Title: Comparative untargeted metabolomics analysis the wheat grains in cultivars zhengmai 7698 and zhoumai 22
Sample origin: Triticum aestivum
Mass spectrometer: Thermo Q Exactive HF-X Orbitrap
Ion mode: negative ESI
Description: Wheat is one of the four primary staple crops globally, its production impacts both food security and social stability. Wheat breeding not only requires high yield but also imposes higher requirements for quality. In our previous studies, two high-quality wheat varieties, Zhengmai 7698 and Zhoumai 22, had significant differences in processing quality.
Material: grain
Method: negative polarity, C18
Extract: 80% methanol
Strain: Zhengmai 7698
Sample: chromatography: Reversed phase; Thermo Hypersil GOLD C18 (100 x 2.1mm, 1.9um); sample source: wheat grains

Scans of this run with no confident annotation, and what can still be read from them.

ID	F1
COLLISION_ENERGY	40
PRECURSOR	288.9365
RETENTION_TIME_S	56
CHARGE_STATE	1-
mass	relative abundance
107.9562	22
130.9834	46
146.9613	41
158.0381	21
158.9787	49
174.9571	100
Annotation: Reads as inorganic or metal-containing ion. Estimated probability 0.80.

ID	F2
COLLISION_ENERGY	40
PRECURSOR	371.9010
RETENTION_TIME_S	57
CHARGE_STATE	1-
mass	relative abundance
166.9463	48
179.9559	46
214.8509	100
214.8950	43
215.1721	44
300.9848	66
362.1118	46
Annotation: Reads as inorganic or metal-containing ion. Estimated probability 0.65.

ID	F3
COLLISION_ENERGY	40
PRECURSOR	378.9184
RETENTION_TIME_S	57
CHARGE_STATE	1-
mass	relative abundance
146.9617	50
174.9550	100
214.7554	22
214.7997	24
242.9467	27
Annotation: Reads as inorganic or metal-containing ion. Estimated probability 0.65.

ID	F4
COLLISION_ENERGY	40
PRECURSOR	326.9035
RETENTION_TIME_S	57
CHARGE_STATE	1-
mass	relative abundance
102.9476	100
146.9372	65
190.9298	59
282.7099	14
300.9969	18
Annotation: Reads as inorganic or metal-containing ion. Estimated probability 0.65.

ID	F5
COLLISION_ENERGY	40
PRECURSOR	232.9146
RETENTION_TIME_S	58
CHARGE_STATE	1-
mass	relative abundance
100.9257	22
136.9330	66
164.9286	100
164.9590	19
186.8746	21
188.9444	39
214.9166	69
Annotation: Reads as inorganic or metal-containing ion. Estimated probability 0.80. The spectrum may be mixed.

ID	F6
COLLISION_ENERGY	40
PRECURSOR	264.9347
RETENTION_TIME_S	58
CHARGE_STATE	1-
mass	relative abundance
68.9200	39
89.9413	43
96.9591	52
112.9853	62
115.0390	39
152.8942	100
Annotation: Reads as inorganic or metal-containing ion. Estimated probability 0.65. The spectrum may be mixed.

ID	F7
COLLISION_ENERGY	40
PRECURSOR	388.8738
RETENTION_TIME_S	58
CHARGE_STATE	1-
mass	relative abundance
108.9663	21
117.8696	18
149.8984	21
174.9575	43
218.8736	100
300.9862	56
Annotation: Reads as inorganic or metal-containing ion. Estimated probability 0.65.

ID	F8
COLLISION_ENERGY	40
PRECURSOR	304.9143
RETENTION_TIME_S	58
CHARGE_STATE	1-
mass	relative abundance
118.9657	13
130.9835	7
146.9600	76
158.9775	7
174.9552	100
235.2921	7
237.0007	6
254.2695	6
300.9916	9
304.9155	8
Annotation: Reads as inorganic or metal-containing ion. Estimated probability 0.80.

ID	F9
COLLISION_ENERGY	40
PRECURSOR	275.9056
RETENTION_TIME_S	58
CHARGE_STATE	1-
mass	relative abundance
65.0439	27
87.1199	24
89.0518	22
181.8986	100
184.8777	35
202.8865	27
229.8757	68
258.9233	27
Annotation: Reads as inorganic or metal-containing ion. Estimated probability 0.65. The spectrum may be mixed.

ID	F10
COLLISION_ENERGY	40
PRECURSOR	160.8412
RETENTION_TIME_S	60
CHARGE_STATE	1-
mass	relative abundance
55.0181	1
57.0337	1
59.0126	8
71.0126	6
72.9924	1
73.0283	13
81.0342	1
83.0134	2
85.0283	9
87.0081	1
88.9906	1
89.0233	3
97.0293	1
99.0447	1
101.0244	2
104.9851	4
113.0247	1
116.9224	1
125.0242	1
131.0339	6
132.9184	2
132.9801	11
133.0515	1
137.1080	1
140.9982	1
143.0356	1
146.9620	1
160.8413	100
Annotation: No annotation. The spectrum may be mixed.

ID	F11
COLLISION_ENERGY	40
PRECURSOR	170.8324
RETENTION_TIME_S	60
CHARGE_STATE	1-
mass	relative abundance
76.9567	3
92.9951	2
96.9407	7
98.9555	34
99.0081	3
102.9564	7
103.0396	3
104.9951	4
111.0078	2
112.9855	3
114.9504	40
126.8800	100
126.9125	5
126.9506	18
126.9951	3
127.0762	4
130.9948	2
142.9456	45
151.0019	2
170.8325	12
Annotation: Reads as inorganic or metal-containing ion. Estimated probability 0.80. The spectrum may be mixed.

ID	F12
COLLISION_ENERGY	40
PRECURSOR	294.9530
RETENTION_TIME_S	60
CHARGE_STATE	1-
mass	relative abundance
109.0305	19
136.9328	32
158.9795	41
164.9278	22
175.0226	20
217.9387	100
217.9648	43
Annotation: Reads as inorganic or metal-containing ion. Estimated probability 0.65.

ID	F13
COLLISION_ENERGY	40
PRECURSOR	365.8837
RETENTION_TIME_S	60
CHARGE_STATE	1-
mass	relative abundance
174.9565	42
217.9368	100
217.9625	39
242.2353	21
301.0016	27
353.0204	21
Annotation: Reads as inorganic or metal-containing ion. Estimated probability 0.65.

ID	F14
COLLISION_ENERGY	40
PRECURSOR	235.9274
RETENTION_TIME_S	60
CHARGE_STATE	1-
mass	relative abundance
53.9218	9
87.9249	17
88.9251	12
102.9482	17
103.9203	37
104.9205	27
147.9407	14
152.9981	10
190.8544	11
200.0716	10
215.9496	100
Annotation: Reads as inorganic or metal-containing ion. Estimated probability 0.65.

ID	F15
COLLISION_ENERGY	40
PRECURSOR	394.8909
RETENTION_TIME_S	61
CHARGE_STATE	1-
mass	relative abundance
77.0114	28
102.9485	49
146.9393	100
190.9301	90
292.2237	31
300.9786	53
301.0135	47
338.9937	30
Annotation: Reads as inorganic or metal-containing ion. Estimated probability 0.80.
